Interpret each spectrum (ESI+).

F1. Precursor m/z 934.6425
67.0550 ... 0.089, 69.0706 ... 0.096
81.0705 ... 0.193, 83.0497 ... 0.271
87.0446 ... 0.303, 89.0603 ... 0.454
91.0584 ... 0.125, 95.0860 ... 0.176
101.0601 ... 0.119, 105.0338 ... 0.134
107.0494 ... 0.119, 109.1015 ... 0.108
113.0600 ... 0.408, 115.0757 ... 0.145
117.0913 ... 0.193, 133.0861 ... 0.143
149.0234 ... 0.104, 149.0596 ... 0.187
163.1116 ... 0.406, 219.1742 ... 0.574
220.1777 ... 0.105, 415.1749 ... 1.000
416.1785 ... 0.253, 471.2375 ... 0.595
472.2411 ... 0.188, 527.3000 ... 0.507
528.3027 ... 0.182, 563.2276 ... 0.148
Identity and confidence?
[M+NH4]+ of C56H84O10; best candidate, uncertain: CC(C)(C)c1cc(CCC(=O)OCC(CO)(COC(=O)CCc2cc(C(C)(C)C)c(O)c(C(C)(C)C)c2)COC(=O)CCc2cc(C(C)(C)C)c(O)c(C(C)(C)C)c2)cc(C(C)(C)C)c1O. Estimated probability 0.56. Retention time: 48.1 min.
Peaks: 527.3000 C31H43O7+ | 219.1742 C15H23O+ | 163.1116 C11H15O+ | 149.0596 C9H9O2+ | 117.0913 C6H13O2+ | 115.0757 C6H11O2+ | 113.0600 C6H9O2+ | 109.1015 C8H13+ | 107.0494 C7H7O+ | 105.0338 C7H5O+ | 101.0601 C5H9O2+ | 95.0860 C7H11+ | 87.0446 C4H7O2+ | 83.0497 C5H7O+ | 81.0705 C6H9+ | 69.0706 C5H9+ | 67.0550 C5H7+
Possible structures for C56H84O10 [M+NH4]+ (probability): CC(C)(C)c1cc(CCC(=O)OCC(CO)(COC(=O)CCc2cc(C(C)(C)C)c(O)c(C(C)(C)C)c2)COC(=O)CCc2cc(C(C)(C)C)c(O)c(C(C)(C)C)c2)cc(C(C)(C)C)c1O: 56% | not listed: 44%

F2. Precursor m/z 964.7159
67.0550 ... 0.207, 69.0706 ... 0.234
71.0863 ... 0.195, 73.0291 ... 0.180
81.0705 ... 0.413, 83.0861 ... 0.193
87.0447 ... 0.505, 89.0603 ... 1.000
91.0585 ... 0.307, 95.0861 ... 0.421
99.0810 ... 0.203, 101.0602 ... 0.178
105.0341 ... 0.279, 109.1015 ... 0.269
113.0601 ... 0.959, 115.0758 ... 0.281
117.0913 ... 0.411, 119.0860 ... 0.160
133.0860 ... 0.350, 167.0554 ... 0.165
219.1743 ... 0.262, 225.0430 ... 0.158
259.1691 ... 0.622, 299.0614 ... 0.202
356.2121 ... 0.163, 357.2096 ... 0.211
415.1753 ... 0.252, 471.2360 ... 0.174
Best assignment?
Ion formula probably C48H102NO17+. This spectrum alone may not be enough to confirm it. Estimated probability 0.63. Retention time: 48.1 min.
Peaks: 356.2121 C18H30NO6+ | 259.1691 C17H23O2+ | 219.1743 C15H23O+ | 167.0554 C5H11O6+ | 119.0860 C9H11+ | 117.0913 C6H13O2+ | 115.0758 C6H11O2+ | 113.0601 C6H9O2+ | 109.1015 C8H13+ | 105.0341 C7H5O+ | 101.0602 C5H9O2+ | 99.0810 C6H11O+ | 95.0861 C7H11+ | 89.0603 C4H9O2+ | 87.0447 C4H7O2+ | 83.0861 C6H11+ | 81.0705 C6H9+ | 73.0291 C3H5O2+ | 71.0863 C5H11+ | 69.0706 C5H9+ | 67.0550 C5H7+
Possible structures for C48H98O17 [M+NH4]+ (probability): CCCCCCCCCCOCC(C)OCC(C)OCC(C)OCC(C)OCC(C)OCC(C)OCCOCCOCCOCCOCCOCCOCCOCCOCCOCCO (in silico): 10% | not listed: 90%

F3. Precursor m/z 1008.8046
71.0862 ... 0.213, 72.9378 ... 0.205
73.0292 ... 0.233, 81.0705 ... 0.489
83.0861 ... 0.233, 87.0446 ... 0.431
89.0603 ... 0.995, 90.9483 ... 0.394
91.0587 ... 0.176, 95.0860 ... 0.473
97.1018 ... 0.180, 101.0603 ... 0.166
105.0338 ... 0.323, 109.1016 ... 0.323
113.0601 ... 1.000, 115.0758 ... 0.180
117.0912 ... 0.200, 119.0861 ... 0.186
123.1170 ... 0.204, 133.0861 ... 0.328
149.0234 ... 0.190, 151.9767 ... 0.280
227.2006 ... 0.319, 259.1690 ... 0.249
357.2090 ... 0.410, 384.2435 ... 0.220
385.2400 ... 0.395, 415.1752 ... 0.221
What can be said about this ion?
Fragments with one fitting formula: 97.1018 C7H13+, 89.0603 C4H9O2+, 87.0446 C4H7O2+, 83.0861 C6H11+, 81.0705 C6H9+, 73.0292 C3H5O2+, 71.0862 C5H11+. Often a marker: 89.0603 (polyethylene glycol unit); isomers are possible. Formula: undetermined. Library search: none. Retention time: 48.1 min.

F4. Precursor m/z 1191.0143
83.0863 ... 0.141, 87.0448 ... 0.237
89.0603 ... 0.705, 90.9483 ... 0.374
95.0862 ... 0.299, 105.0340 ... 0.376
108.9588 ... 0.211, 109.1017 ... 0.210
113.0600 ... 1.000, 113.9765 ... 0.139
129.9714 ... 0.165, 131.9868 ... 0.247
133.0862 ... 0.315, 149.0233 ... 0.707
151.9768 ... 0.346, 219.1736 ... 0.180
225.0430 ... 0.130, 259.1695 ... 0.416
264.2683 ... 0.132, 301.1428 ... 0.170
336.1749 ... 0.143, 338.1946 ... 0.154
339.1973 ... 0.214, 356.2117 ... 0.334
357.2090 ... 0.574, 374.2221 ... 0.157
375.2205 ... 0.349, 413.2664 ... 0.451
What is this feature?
Fragments with one fitting formula: 89.0603 C4H9O2+, 87.0448 C4H7O2+, 83.0863 C6H11+. Often a marker: 89.0603 (polyethylene glycol unit); isomers are possible. Formula: undetermined. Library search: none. Retention time: 48.0 min.

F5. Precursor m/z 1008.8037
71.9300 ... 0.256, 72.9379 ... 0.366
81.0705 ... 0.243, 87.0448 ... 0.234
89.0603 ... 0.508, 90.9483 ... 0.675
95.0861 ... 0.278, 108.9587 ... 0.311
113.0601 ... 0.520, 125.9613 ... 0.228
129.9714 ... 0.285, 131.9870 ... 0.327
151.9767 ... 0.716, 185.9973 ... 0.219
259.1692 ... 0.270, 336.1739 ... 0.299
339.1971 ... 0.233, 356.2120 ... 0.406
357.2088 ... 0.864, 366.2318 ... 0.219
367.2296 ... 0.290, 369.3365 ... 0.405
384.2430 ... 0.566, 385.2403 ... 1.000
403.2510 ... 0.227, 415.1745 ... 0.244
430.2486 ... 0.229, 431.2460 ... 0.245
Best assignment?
Fragments with one fitting formula: 89.0603 C4H9O2+, 87.0448 C4H7O2+, 81.0705 C6H9+. Often a marker: 89.0603 (polyethylene glycol unit); isomers are possible. Formula: undetermined. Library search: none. Retention time: 47.9 min.

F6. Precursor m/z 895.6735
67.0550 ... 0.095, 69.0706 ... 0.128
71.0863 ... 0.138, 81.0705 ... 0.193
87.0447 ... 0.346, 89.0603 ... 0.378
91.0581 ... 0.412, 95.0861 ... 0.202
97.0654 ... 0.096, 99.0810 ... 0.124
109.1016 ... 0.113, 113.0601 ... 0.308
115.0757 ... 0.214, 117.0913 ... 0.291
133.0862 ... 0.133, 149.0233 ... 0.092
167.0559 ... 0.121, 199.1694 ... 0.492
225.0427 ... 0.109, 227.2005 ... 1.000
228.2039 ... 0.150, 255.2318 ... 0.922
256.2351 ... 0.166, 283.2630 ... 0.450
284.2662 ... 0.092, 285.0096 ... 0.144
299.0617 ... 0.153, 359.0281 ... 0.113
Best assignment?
Fragments with one fitting formula: 89.0603 C4H9O2+, 87.0447 C4H7O2+, 81.0705 C6H9+, 71.0863 C5H11+, 69.0706 C5H9+, 67.0550 C5H7+. Often a marker: 89.0603 (polyethylene glycol unit); isomers are possible. Formula: undetermined. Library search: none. Retention time: 48.0 min.

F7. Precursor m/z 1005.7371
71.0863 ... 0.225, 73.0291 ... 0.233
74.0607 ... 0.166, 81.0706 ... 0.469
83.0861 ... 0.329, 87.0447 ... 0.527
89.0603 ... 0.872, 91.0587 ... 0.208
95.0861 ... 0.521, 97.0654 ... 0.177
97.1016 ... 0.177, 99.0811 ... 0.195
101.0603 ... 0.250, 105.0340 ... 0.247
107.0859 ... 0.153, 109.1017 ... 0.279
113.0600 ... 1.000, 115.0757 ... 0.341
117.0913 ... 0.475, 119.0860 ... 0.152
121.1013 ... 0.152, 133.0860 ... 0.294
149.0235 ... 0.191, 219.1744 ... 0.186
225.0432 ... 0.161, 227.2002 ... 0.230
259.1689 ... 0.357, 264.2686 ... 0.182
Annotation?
Fragments with one fitting formula: 97.1016 C7H13+, 89.0603 C4H9O2+, 87.0447 C4H7O2+, 83.0861 C6H11+, 81.0706 C6H9+, 74.0607 C3H8NO+, 73.0291 C3H5O2+, 71.0863 C5H11+. Often a marker: 89.0603 (polyethylene glycol unit); isomers are possible. Formula: undetermined. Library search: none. Retention time: 48.1 min.

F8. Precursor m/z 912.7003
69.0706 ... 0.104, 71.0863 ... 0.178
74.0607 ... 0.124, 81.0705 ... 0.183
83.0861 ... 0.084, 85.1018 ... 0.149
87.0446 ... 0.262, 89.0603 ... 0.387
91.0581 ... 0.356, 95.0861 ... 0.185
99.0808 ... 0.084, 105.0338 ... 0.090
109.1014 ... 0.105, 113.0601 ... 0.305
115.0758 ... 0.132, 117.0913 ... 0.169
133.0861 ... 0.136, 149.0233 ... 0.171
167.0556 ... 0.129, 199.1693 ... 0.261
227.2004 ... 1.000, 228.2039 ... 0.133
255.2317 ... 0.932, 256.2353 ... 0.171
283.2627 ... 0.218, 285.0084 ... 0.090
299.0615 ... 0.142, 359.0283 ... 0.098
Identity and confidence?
Fragments with one fitting formula: 89.0603 C4H9O2+, 87.0446 C4H7O2+, 85.1018 C6H13+, 83.0861 C6H11+, 81.0705 C6H9+, 74.0607 C3H8NO+, 71.0863 C5H11+, 69.0706 C5H9+. Often a marker: 89.0603 (polyethylene glycol unit); isomers are possible. Formula: undetermined. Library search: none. Retention time: 48.2 min.

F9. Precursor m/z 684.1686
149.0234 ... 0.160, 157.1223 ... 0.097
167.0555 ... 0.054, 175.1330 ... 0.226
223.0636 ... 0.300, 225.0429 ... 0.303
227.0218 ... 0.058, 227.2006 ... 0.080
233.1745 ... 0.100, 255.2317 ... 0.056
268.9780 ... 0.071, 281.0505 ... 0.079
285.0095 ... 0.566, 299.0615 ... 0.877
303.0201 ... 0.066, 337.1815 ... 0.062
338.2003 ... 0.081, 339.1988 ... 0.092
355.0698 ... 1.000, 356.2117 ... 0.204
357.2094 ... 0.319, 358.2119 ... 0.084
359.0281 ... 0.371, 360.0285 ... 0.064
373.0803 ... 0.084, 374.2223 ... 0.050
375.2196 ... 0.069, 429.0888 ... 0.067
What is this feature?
Reads as siloxane background ion. Estimated probability 0.95. Retention time: 47.9 min.

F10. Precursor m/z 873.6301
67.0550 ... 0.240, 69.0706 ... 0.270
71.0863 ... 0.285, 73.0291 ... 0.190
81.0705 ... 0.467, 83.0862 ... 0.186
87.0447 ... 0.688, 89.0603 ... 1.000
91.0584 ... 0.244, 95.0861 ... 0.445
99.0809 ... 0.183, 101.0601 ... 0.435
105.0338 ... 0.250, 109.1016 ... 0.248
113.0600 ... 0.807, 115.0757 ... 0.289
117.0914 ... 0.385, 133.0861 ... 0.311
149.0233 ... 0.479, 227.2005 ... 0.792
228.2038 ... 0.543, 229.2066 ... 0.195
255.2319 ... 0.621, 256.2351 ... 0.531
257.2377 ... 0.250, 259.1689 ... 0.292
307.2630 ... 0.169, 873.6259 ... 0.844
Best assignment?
Likely formula C46H90O13 ([M+Na]+, ion C46H90NaO13+). Class: Glycerolipids. Another ion of the same compound would help confirm this. Estimated probability 0.87. Retention time: 48.0 min.
Peaks: 873.6259 C46H90NaO13+ precursor | 255.2319 C16H31O2+ | 227.2005 C14H27O2+ | 117.0914 C6H13O2+ | 115.0757 C6H11O2+ | 113.0600 C6H9O2+ | 109.1016 C8H13+ | 105.0338 C7H5O+ | 101.0601 C5H9O2+ | 99.0809 C6H11O+ | 95.0861 C7H11+ | 87.0447 C4H7O2+ | 83.0862 C6H11+ | 81.0705 C6H9+ | 73.0291 C3H5O2+ | 71.0863 C5H11+ | 69.0706 C5H9+ | 67.0550 C5H7+

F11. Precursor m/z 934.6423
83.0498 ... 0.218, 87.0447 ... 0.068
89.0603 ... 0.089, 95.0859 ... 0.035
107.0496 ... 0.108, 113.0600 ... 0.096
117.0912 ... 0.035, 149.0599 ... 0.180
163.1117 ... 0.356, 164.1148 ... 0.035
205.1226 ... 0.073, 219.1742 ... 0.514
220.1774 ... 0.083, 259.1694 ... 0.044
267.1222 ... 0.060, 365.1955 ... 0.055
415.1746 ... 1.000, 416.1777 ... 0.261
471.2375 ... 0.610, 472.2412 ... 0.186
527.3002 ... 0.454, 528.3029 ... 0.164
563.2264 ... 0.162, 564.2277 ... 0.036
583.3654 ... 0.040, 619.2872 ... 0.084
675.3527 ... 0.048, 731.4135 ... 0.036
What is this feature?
[M+NH4]+ of C56H84O10, probably CC(C)(C)c1cc(CCC(=O)OCC(CO)(COC(=O)CCc2cc(C(C)(C)C)c(O)c(C(C)(C)C)c2)COC(=O)CCc2cc(C(C)(C)C)c(O)c(C(C)(C)C)c2)cc(C(C)(C)C)c1O. Estimated probability 0.73. Retention time: 47.9 min.
Peaks: 583.3654 C35H51O7+ | 527.3002 C31H43O7+ | 267.1222 C14H19O5+ | 259.1694 C17H23O2+ | 219.1742 C15H23O+ from *Cc1cc(C(C)(C)C)c(O)c(C(C)(C)C)c1 | 205.1226 C13H17O2+ | 163.1117 C11H15O+ | 149.0599 C9H9O2+ | 113.0600 C6H9O2+ | 107.0496 C7H7O+ hydroxybenzyl | 87.0447 C4H7O2+ | 83.0498 C5H7O+
Possible structures for C56H84O10 [M+NH4]+ (probability): CC(C)(C)c1cc(CCC(=O)OCC(CO)(COC(=O)CCc2cc(C(C)(C)C)c(O)c(C(C)(C)C)c2)COC(=O)CCc2cc(C(C)(C)C)c(O)c(C(C)(C)C)c2)cc(C(C)(C)C)c1O: 73% | not listed: 27%

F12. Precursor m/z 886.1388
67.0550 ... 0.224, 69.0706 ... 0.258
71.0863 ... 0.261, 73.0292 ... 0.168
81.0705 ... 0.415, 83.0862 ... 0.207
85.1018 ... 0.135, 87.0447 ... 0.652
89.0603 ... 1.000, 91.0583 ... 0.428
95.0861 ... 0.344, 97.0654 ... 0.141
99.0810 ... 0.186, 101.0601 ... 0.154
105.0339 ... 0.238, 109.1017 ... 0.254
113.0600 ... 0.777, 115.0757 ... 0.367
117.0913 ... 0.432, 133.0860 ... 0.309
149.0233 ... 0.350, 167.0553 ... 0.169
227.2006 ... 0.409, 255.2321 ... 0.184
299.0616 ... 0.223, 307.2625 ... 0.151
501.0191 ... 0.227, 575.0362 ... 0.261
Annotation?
Fragments with one fitting formula: 89.0603 C4H9O2+, 87.0447 C4H7O2+, 85.1018 C6H13+, 83.0862 C6H11+, 81.0705 C6H9+, 73.0292 C3H5O2+, 71.0863 C5H11+, 69.0706 C5H9+, 67.0550 C5H7+. Often a marker: 89.0603 (polyethylene glycol unit); isomers are possible. Formula: undetermined. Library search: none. Retention time: 48.1 min.

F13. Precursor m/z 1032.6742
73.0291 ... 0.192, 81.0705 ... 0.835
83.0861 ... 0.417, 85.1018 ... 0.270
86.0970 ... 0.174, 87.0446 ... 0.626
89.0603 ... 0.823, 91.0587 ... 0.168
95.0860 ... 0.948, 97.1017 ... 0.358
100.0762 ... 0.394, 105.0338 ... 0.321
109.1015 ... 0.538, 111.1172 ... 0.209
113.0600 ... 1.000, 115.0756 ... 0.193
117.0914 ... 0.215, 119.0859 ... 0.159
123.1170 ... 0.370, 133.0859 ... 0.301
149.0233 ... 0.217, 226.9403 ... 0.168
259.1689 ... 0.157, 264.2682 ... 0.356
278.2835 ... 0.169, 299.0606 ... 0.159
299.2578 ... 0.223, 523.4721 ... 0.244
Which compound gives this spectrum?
Fragments with one fitting formula: 111.1172 C8H15+, 97.1017 C7H13+, 89.0603 C4H9O2+, 87.0446 C4H7O2+, 86.0970 C5H12N+, 85.1018 C6H13+, 83.0861 C6H11+, 81.0705 C6H9+, 73.0291 C3H5O2+. Often a marker: 89.0603 (polyethylene glycol unit), 86.0970 (leucine or isoleucine immonium); isomers are possible. Formula: undetermined. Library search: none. Retention time: 48.2 min.

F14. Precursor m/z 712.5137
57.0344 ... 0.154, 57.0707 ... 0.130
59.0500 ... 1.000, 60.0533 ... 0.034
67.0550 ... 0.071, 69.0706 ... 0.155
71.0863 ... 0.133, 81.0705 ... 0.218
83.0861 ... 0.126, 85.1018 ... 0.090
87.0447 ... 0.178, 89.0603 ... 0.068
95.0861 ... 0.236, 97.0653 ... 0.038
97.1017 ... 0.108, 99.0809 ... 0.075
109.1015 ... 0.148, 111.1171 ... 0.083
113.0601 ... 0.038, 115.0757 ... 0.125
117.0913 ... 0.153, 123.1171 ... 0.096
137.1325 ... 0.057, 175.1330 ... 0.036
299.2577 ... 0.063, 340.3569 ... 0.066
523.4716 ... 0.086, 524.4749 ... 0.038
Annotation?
Fragments with one fitting formula: 111.1171 C8H15+, 97.1017 C7H13+, 89.0603 C4H9O2+, 87.0447 C4H7O2+, 85.1018 C6H13+, 83.0861 C6H11+, 81.0705 C6H9+, 71.0863 C5H11+, 69.0706 C5H9+, 67.0550 C5H7+, 59.0500 C3H7O+, 57.0707 C4H9+, 57.0344 C3H5O+. Ranked ion formulas (unconfirmed): C43H70NO7+ (100% of fragment height). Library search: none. Retention time: 48.1 min.

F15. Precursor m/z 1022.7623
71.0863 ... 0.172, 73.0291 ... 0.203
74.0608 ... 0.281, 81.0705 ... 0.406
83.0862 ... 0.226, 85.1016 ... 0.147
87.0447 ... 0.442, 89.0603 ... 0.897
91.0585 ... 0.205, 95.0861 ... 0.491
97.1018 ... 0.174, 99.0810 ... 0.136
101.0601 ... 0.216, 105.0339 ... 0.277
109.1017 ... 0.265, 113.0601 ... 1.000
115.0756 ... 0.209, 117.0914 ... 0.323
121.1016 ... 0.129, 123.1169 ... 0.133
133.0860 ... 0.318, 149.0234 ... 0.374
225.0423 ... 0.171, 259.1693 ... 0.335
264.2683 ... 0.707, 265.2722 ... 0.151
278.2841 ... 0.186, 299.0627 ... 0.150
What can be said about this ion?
Fragments with one fitting formula: 97.1018 C7H13+, 89.0603 C4H9O2+, 87.0447 C4H7O2+, 85.1016 C6H13+, 83.0862 C6H11+, 81.0705 C6H9+, 74.0608 C3H8NO+, 73.0291 C3H5O2+, 71.0863 C5H11+. Often a marker: 89.0603 (polyethylene glycol unit); isomers are possible. Formula: undetermined. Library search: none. Retention time: 48.1 min.

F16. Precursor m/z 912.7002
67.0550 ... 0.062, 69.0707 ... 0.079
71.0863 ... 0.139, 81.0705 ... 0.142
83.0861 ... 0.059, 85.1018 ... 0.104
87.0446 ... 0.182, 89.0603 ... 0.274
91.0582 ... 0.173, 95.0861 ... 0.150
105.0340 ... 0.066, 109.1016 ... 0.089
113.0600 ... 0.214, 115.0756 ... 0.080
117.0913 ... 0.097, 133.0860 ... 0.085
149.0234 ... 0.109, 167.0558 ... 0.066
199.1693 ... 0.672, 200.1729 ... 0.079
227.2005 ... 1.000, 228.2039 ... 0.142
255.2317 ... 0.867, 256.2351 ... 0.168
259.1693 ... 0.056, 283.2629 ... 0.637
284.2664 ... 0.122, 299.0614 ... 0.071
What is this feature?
Fragments with one fitting formula: 89.0603 C4H9O2+, 87.0446 C4H7O2+, 85.1018 C6H13+, 83.0861 C6H11+, 81.0705 C6H9+, 71.0863 C5H11+, 69.0707 C5H9+, 67.0550 C5H7+. Often a marker: 89.0603 (polyethylene glycol unit); isomers are possible. Formula: undetermined. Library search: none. Retention time: 48.0 min.

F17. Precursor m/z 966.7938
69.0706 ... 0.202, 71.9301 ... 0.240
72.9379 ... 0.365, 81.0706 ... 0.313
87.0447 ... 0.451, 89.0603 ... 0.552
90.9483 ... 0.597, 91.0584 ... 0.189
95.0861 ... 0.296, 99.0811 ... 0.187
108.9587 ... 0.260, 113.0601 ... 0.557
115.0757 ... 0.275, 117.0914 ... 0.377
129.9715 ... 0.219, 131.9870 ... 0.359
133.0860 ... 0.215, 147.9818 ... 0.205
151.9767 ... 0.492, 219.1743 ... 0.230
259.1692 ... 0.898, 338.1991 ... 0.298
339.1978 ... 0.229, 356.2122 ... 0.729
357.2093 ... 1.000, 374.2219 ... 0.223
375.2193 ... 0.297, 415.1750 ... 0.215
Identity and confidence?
Fragments with one fitting formula: 89.0603 C4H9O2+, 87.0447 C4H7O2+, 81.0706 C6H9+, 69.0706 C5H9+. Often a marker: 89.0603 (polyethylene glycol unit); isomers are possible. Formula: undetermined. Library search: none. Retention time: 48.0 min.

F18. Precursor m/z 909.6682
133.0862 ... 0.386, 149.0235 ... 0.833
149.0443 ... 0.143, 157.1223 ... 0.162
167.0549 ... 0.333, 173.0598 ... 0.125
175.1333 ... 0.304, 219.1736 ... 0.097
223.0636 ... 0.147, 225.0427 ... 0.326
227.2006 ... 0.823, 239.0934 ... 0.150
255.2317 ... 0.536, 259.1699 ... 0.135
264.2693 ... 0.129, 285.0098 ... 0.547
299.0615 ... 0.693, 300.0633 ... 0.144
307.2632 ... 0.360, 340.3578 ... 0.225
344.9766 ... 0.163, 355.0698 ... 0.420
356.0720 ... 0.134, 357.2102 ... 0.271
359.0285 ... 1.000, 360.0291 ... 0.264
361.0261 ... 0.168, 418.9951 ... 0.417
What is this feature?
Reads as siloxane background ion. Estimated probability 0.95. Retention time: 48.0 min.

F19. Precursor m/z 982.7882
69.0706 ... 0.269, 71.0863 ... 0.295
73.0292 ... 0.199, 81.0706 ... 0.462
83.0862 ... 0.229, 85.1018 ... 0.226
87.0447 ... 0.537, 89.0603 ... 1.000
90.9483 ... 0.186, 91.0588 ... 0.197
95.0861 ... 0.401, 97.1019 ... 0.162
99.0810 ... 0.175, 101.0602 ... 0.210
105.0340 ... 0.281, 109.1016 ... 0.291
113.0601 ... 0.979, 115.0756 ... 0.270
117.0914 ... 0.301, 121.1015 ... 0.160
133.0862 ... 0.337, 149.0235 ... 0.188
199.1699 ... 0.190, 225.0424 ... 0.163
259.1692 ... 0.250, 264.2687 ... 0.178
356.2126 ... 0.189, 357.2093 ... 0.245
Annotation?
Fragments with one fitting formula: 97.1019 C7H13+, 89.0603 C4H9O2+, 87.0447 C4H7O2+, 85.1018 C6H13+, 83.0862 C6H11+, 81.0706 C6H9+, 73.0292 C3H5O2+, 71.0863 C5H11+, 69.0706 C5H9+. Often a marker: 89.0603 (polyethylene glycol unit); isomers are possible. Formula: undetermined. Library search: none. Retention time: 48.0 min.

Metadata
Sample origin: Theonella swinhoei
Acquired on: Q Exactive
Study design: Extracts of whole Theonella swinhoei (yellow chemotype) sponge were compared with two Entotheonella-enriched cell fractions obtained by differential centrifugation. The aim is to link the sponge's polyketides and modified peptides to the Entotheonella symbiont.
Strain: yellow chemotype
Data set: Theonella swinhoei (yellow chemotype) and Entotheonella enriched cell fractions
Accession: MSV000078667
